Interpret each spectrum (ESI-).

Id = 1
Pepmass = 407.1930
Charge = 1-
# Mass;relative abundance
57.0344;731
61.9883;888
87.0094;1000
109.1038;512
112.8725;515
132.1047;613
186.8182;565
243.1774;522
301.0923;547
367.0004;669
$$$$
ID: Ion formula probably C18H31O10-. Some main peaks are unassigned, so the spectrum may be mixed. It comes off at 982 s. Energy setting: 30.

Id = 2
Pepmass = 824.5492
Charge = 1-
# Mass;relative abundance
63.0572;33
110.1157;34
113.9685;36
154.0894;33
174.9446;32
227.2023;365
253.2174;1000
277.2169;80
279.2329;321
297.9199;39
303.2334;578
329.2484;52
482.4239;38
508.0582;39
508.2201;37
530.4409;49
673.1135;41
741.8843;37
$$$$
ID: C45H79NO10P-; most likely C44H78NO8P as [M+HCOO]-. No structure assigned. Estimated probability 0.84. It comes off at 988 s. Energy setting: 30.
Peak formulas, by exact mass: m/z 227.2023 C14H27O2- | m/z 253.2174 C16H29O2- | m/z 277.2169 C18H29O2- | m/z 279.2329 C18H31O2- | m/z 303.2334 C20H31O2- | m/z 329.2484 C22H33O2- | m/z 530.4409 C30H60NO6-

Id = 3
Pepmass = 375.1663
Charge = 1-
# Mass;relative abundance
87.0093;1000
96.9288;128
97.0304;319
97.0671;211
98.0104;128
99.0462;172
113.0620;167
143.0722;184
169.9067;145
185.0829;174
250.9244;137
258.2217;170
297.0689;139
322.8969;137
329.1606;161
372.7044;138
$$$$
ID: Ion formula probably C17H27O9-. Estimated probability 0.80. It comes off at 985 s. Energy setting: 30.
Peak formulas, by exact mass: m/z 87.0093 C3H3O3- | m/z 97.0304 C5H5O2- | m/z 99.0462 C5H7O2- | m/z 143.0722 C7H11O3- | m/z 185.0829 C9H13O4- | m/z 329.1606 C16H25O7-

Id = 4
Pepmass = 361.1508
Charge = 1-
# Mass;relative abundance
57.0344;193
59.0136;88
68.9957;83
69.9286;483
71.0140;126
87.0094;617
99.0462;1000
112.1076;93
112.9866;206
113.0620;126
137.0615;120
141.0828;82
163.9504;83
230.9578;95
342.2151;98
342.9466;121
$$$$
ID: Low-mass fragments fit 137.0615 C8H9O2-, 87.0094 C3H3O3-, 71.0140 C3H3O2-, 59.0136 C2H3O2-, 57.0344 C3H5O-. It comes off at 989 s. Energy setting: 30.

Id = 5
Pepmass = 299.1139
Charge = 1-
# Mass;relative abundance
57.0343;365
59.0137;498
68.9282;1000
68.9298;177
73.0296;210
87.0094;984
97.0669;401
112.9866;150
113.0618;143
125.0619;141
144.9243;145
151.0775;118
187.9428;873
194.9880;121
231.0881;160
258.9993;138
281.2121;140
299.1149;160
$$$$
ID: Ion formula probably C14H19O7-. Estimated probability 0.76. It comes off at 977 s. Energy setting: 30.
Peak formulas, by exact mass: m/z 57.0343 C3H5O- | m/z 59.0137 C2H3O2- | m/z 73.0296 C3H5O2- | m/z 87.0094 C3H3O3- | m/z 97.0669 C6H9O- | m/z 113.0618 C6H9O2- | m/z 125.0619 C7H9O2- | m/z 151.0775 C9H11O2- | m/z 231.0881 C10H15O6- | m/z 299.1149 precursor

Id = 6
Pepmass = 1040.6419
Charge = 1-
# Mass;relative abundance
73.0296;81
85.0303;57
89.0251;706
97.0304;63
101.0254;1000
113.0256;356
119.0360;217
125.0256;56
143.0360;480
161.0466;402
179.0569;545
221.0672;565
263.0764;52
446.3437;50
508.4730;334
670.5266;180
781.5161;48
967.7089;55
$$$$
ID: C51H94NO20-; most likely C50H93NO18 as [M+HCOO]-. No structure assigned. This scan alone may not settle the call. Estimated probability 0.90. It comes off at 986 s. Energy setting: 30.
Candidates for C50H93NO18 [M+HCOO]-, with the chance of each: CCCCCCCCCCCCCC=CC(O)C(COC1OC(CO)C(OC2OC(CO)C(OC3OC(CO)C(O)C(O)C3O)C(O)C2O)C(O)C1O)NC(=O)CCCCCCCCCCCCC (0.17) | CCCCCCCCCCCCC=CC(O)C(COC1OC(CO)C(OC2OC(CO)C(OC3OC(CO)C(O)C(O)C3O)C(O)C2O)C(O)C1O)NC(=O)CCCCCCCCCCCCCC (0.03) | CCCCCCCCCCCC=CC(O)C(COC1OC(CO)C(OC2OC(CO)C(OC3OC(CO)C(O)C(O)C3O)C(O)C2O)C(O)C1O)NC(=O)CCCCCCCCCCCCCCC (0.03) | CCCCCCCCCCCCCCCCC=CC(O)C(COC1OC(CO)C(OC2OC(CO)C(OC3OC(CO)C(O)C(O)C3O)C(O)C2O)C(O)C1O)NC(=O)CCCCCCCCCC (0.03) | none of these (0.74)
Peak formulas, by exact mass: m/z 73.0296 C3H5O2- | m/z 85.0303 C4H5O2- | m/z 89.0251 C3H5O3- | m/z 97.0304 C5H5O2- | m/z 101.0254 C4H5O3- | m/z 119.0360 C4H7O4- | m/z 143.0360 C6H7O4- | m/z 161.0466 C6H9O5- | m/z 179.0569 C6H11O6- | m/z 221.0672 C8H13O7- | m/z 263.0764 C10H15O8- | m/z 446.3437 C31H44NO- | m/z 508.4730 C32H62NO3- | m/z 670.5266 C38H72NO8-

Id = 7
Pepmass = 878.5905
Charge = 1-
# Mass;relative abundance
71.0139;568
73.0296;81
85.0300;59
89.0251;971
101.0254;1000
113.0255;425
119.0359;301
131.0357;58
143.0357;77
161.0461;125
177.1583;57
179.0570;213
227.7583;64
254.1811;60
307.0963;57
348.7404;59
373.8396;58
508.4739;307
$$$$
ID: Low-mass fragments fit 89.0251 C3H5O3-, 85.0300 C4H5O2-, 73.0296 C3H5O2-, 71.0139 C3H3O2-. Commonly read as 89.0251 (lactate), though other structures fit. It comes off at 1001 s. Energy setting: 30.

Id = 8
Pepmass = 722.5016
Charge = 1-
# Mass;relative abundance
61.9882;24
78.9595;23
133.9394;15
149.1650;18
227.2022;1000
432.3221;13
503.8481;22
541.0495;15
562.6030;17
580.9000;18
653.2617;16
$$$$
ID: Likely the lipid PC 28:0 (C36H72NO8P, [M+HCOO]-). This scan alone may not settle the call. Estimated probability 0.71. It comes off at 989 s. Energy setting: 30.
Peak formulas, by exact mass: m/z 227.2022 C14H27O2-

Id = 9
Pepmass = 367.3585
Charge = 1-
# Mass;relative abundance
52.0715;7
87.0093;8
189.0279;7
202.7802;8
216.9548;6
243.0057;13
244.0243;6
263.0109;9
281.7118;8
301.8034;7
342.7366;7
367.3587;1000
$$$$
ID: Ion formula probably C24H47O2-. It comes off at 977 s. Energy setting: 30.

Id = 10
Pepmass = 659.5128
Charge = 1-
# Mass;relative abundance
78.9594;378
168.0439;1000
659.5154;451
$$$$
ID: C36H72N2O6P-; most likely C36H73N2O6P as [M-H]-. No structure assigned. Estimated probability 0.98. It comes off at 997 s. Energy setting: 30.
Peak formulas, by exact mass: m/z 78.9594 O3P- | m/z 168.0439 C4H11NO4P- | m/z 659.5154 precursor

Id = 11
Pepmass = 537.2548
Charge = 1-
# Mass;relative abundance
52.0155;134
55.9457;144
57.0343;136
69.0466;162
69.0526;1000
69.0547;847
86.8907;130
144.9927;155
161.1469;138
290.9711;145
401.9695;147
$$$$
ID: Low-mass fragments fit 69.0466 C3H5N2-, 57.0343 C3H5O-. It comes off at 977 s. Energy setting: 30.

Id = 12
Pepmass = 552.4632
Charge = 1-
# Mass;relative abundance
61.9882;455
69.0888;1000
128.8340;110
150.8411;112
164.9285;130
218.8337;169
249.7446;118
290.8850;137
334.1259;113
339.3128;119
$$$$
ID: Ion formula probably C33H62NO5-. Some main peaks are unassigned, so the spectrum may be mixed. It comes off at 982 s. Energy setting: 30.

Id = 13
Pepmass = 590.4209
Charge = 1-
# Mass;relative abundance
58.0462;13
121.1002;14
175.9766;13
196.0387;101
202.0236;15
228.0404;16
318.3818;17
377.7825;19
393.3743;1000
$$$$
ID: A weak lead: LPE 26:1, C31H62NO7P, [M-H]-. This scan alone may not settle the call. Estimated probability 0.53. It comes off at 995 s. Energy setting: 30.
Peak formulas, by exact mass: m/z 196.0387 C5H11NO5P- | m/z 393.3743 C26H49O2-

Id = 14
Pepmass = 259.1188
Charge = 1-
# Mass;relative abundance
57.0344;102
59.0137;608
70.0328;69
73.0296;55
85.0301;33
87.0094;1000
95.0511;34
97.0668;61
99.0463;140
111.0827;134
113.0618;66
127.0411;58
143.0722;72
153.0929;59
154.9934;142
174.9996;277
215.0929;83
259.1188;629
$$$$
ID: Ion formula probably C12H19O6-. Estimated probability 0.82. It comes off at 992 s. Energy setting: 30.
Peak formulas, by exact mass: m/z 57.0344 C3H5O- | m/z 59.0137 C2H3O2- | m/z 73.0296 C3H5O2- | m/z 87.0094 C3H3O3- | m/z 97.0668 C6H9O- | m/z 113.0618 C6H9O2- | m/z 127.0411 C6H7O3- | m/z 143.0722 C7H11O3- | m/z 153.0929 C9H13O2- | m/z 215.0929 C10H15O5- | m/z 259.1188 precursor

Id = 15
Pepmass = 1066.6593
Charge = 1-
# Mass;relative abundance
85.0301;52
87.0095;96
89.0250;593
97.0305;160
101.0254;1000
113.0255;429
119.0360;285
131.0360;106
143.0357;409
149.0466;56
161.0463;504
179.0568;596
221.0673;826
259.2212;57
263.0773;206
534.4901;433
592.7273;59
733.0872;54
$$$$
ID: Low-mass fragments fit 89.0250 C3H5O3-, 87.0095 C3H3O3-, 85.0301 C4H5O2-. Commonly read as 89.0250 (lactate), though other structures fit. It comes off at 997 s. Energy setting: 30.

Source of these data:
Species: Homo sapiens
Acquired on: Thermo Q Exactive Orbitrap
Strain: MiaPaCa-2
Material: pancreatic cancer cells
Extract: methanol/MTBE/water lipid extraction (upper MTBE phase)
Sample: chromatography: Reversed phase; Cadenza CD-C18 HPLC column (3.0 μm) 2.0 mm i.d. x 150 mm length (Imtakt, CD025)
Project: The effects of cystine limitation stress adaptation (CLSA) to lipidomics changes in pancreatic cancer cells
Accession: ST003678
